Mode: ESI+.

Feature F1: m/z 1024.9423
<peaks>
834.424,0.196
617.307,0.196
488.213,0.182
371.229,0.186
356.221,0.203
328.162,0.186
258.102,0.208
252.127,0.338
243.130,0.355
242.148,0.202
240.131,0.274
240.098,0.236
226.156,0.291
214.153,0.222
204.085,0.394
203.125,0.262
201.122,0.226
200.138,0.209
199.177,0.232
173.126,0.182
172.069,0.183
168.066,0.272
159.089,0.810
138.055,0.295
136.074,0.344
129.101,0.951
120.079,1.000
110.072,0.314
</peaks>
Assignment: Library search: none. No confident formula. Low-mass fragments fit 172.069 C6H10N3O3+. Observed at 7.6 min.

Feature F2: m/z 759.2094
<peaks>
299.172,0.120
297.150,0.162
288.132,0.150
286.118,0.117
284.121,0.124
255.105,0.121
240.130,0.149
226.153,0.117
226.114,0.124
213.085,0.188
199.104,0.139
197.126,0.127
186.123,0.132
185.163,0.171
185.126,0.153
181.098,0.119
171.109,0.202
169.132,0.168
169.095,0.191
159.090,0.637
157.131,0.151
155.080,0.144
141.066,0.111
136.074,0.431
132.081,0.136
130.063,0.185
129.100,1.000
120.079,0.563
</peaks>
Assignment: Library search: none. No confident formula. Low-mass fragments fit 132.081 C9H10N+. Observed at 7.0 min.

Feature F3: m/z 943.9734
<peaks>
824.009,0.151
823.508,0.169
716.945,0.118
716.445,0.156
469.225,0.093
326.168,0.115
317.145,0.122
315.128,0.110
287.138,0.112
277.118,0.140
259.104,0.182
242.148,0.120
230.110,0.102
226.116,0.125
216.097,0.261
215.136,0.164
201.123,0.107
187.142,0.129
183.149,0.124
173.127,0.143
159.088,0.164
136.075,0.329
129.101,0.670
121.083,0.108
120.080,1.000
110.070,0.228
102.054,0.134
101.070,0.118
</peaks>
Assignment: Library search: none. No confident formula. Low-mass fragments fit 102.054 C4H8NO2+, 101.070 C4H9N2O+. Observed at 7.2 min.

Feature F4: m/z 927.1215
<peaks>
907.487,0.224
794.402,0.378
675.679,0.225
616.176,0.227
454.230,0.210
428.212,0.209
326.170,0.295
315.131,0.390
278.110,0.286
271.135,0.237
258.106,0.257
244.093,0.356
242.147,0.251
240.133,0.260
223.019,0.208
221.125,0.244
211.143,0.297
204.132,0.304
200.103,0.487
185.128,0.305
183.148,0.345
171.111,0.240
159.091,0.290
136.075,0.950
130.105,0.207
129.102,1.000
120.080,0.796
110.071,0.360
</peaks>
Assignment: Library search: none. No confident formula. Observed at 7.4 min.

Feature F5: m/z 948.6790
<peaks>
794.403,0.278
630.416,0.166
522.120,0.212
388.253,0.153
315.128,0.234
251.104,0.149
243.130,0.156
242.148,0.193
240.131,0.232 = C11H18N3O3+
227.101,0.164
226.118,0.157
221.128,0.156
217.082,0.159
215.139,0.164 = C10H19N2O3+
201.124,0.180 = C9H17N2O3+
187.142,0.151 = C9H19N2O2+
183.147,0.298 = C10H19N2O+
173.128,0.153 = C8H17N2O2+
171.111,0.195 = C8H15N2O2+
159.089,0.286
141.065,0.189
136.074,0.585 = C8H10NO+
130.062,0.154
129.101,1.000
120.079,0.944
110.070,0.307 = C5H8N3+
103.053,0.154 = C8H7+
102.054,0.177 = C4H8NO2+
</peaks>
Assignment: Ion formula probably C46H100N3O12P2+. This ion alone may not settle the call. (p = 0.83). Observed at 7.2 min.

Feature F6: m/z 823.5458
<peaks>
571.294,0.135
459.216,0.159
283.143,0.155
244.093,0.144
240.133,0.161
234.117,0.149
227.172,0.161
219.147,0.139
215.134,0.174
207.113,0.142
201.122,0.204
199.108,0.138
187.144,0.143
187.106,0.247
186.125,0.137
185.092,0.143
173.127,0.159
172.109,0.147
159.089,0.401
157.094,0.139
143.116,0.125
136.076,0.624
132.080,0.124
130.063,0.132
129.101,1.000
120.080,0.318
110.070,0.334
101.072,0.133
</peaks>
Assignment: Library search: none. No confident formula. Low-mass fragments fit 132.080 C9H10N+. Observed at 7.1 min.

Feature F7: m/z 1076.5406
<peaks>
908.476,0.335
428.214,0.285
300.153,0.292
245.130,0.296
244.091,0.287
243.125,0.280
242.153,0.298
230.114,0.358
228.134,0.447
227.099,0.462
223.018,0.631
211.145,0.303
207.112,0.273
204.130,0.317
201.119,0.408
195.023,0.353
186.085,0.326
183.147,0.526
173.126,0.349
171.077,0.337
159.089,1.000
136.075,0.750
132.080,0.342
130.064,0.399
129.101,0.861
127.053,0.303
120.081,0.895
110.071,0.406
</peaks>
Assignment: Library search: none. No confident formula. Low-mass fragments fit 132.080 C9H10N+. Observed at 7.2 min.

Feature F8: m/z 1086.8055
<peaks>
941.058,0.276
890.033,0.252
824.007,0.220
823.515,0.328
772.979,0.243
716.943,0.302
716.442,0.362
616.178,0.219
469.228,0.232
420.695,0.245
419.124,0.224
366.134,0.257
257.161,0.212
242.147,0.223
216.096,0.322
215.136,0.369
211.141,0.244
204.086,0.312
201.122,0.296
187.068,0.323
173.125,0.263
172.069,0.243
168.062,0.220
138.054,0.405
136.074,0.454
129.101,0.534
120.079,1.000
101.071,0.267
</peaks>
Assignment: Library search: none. No confident formula. Low-mass fragments fit 172.069 C6H10N3O3+, 101.071 C4H9N2O+. Observed at 7.7 min.

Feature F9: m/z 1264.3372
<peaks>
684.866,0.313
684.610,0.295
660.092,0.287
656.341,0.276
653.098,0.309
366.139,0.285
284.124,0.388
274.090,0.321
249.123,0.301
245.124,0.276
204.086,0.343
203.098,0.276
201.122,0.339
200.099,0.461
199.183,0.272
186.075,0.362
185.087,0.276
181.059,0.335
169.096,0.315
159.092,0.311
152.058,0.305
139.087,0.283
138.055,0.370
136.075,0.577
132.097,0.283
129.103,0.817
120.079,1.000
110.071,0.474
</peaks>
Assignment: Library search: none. No confident formula. Low-mass fragments fit 139.087 C7H11N2O+. Observed at 6.9 min.

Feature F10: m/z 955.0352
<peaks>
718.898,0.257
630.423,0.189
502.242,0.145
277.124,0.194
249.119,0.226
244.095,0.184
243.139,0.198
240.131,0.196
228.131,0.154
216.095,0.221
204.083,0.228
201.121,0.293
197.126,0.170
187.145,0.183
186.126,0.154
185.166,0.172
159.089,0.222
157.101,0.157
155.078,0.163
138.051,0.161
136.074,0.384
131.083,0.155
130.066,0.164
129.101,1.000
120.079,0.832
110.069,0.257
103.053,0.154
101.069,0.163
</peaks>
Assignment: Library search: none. No confident formula. Low-mass fragments fit 157.101 C12H13+, 101.069 C4H9N2O+. Observed at 7.7 min.

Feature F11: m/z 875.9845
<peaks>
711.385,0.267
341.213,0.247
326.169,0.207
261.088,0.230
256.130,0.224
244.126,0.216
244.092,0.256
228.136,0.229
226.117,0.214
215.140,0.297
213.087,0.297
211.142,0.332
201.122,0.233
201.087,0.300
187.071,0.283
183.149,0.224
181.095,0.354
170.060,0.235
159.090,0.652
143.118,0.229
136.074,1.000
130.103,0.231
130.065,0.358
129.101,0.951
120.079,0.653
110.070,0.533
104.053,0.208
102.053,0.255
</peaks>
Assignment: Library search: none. No confident formula. Low-mass fragments fit 143.118 C7H15N2O+, 130.065 C9H8N+, 102.053 C4H8NO2+. Observed at 7.3 min.

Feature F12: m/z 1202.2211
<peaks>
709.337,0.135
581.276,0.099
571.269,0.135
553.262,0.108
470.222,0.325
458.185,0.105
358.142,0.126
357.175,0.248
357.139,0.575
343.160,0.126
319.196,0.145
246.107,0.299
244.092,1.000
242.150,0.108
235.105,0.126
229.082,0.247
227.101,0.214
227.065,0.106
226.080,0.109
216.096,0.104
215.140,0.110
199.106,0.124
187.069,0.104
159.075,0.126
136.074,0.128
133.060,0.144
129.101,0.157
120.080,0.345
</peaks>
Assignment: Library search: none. No confident formula. Observed at 7.0 min.

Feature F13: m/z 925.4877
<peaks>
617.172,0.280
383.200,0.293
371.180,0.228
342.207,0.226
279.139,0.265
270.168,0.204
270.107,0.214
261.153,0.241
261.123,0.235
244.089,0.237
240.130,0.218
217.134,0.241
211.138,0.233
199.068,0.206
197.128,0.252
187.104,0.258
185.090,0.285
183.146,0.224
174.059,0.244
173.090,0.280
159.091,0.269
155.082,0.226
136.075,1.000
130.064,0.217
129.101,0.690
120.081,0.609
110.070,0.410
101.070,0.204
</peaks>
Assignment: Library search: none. No confident formula. Low-mass fragments fit 101.070 C4H9N2O+. Observed at 7.5 min.

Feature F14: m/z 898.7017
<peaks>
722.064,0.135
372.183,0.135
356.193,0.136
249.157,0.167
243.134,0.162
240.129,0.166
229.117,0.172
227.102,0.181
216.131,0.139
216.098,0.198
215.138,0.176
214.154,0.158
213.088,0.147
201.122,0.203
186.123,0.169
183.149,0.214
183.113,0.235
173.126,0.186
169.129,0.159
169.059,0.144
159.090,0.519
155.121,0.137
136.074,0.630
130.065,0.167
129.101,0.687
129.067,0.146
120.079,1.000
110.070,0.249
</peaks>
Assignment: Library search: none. No confident formula. Low-mass fragments fit 130.065 C9H8N+. Observed at 7.6 min.

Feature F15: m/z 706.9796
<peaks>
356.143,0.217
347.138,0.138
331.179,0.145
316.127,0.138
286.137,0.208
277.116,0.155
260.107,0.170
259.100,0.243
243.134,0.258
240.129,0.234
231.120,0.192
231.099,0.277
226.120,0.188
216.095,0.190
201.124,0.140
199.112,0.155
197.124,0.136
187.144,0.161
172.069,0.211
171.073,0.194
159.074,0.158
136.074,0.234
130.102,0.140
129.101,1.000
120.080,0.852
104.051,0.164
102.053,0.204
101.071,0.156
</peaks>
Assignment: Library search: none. No confident formula. Low-mass fragments fit 102.053 C4H8NO2+, 101.071 C4H9N2O+. Observed at 7.6 min.

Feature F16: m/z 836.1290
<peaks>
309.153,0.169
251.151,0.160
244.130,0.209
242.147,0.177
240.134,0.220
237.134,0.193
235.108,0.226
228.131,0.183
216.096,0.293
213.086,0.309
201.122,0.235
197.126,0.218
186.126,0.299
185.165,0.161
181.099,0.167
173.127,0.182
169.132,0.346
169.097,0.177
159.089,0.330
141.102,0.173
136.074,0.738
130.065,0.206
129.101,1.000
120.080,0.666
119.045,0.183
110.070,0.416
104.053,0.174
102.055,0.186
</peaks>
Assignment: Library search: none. No confident formula. Low-mass fragments fit 102.055 C4H8NO2+. Observed at 6.9 min.

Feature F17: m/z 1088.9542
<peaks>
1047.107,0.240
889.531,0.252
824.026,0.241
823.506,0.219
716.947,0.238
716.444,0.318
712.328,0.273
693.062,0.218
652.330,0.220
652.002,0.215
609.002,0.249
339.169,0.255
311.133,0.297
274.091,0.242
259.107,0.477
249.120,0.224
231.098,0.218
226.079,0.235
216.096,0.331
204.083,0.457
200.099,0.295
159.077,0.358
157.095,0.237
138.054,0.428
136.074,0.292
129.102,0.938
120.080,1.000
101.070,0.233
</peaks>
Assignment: Ion formula probably C71H126NO6+. Some main peaks are unassigned, so the spectrum may be mixed. Observed at 7.8 min.

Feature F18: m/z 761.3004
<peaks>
563.786,0.042
476.174,0.092
475.170,0.371
436.224,0.041
300.140,0.282
299.137,1.000 = C17H19N2O3+
283.181,0.042 = C18H23N2O+
243.182,0.043
240.132,0.042 = C11H18N3O3+
228.132,0.040 = C10H18N3O3+
226.116,0.075 = C10H16N3O3+
217.138,0.042
211.139,0.051 = C6H19N4O4+
211.105,0.041 = C10H15N2O3+
201.119,0.040
197.124,0.080 = C5H17N4O4+
195.075,0.043 = C9H11N2O3+
187.141,0.048
185.092,0.043 = C8H13N2O3+
171.112,0.056 = C8H15N2O2+
159.089,0.120 = C10H11N2+
145.062,0.046
136.074,0.110 = C8H10NO+
130.065,0.059 = C9H8N+
129.101,0.157
120.079,0.157
110.070,0.082 = C5H8N3+
102.054,0.091 = C4H8NO2+
</peaks>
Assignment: Ion formula probably C39H45N4O12+. (p = 0.58). Observed at 7.5 min.
Possible structures for C39H44N4O12 [M+H]+ (probability): Bilirubin glucuronide, C=CC1=C(C)C(=Cc2[nH]c(Cc3[nH]c(C=C4NC(=O)C(C)=C4C=C)c(C)c3CCC(=O)O)c(CCC(=O)OC3OC(C(=O)O)C(O)C(O)C3O)c2C)NC1=O 0.30; mono(glucosyluronic acid)bilirubin, C=CC1=C(C)C(=Cc2[nH]c(Cc3[nH]c(C=C4NC(=O)C(C)=C4C=C)c(C)c3CCC(=O)OC3OC(C(=O)O)C(O)C(O)C3O)c(CCC(=O)O)c2C)NC1=O 0.08; C=CC1=C(C)C(=Cc2[nH]c(Cc3[nH]c(C=C4NC(=O)C(C)=C4C=C)c(C)c3CCC(=O)O)c(CCC(=O)OC3C(O)OC(C(=O)O)C(O)C3O)c2C)NC1=O 0.04; none of these 0.58

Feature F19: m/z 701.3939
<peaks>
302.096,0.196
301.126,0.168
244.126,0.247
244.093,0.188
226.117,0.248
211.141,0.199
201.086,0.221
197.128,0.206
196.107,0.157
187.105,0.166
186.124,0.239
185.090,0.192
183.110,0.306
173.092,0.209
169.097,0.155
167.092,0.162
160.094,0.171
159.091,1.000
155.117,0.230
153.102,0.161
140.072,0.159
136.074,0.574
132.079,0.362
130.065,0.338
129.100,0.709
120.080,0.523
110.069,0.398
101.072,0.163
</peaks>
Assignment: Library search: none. No confident formula. Low-mass fragments fit 101.072 C4H9N2O+. Observed at 7.2 min.

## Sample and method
Organism or sample type: Homo sapiens
MS platform: maXis
Preparation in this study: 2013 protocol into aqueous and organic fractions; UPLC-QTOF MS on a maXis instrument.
Method: aqueous extract, maXis
Material: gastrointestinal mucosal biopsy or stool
Study: Human dataset
Repository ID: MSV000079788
